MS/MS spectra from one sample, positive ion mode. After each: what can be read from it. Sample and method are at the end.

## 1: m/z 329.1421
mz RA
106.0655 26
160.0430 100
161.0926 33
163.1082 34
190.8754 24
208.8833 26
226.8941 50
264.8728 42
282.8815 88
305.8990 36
Fragments with one fitting formula: 106.0655 C7H8N+. No confident formula. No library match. It comes off at 897 s.

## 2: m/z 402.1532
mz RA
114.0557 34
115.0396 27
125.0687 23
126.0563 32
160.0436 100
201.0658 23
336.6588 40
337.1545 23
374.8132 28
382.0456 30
Fragments with one fitting formula: 126.0563 C6H8NO2+, 114.0557 C5H8NO2+. No confident formula. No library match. It comes off at 899 s.

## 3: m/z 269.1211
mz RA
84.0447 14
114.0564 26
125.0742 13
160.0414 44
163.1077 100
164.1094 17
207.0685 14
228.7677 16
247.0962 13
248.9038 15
Fragments with one fitting formula: 114.0564 C5H8NO2+, 84.0447 C4H6NO+. No confident formula. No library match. It comes off at 901 s.

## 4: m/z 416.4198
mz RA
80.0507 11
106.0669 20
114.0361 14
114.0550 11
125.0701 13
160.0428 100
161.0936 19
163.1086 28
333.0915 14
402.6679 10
Fragments with one fitting formula: 80.0507 C5H6N+. No confident formula. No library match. It comes off at 897 s.

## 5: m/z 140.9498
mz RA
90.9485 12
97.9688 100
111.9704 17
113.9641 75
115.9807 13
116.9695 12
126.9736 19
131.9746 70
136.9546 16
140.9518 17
Reads as inorganic or metal-containing ion. (p = 0.80). It comes off at 901 s.

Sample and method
Source: Mus musculus
MS platform: maXis
Preparation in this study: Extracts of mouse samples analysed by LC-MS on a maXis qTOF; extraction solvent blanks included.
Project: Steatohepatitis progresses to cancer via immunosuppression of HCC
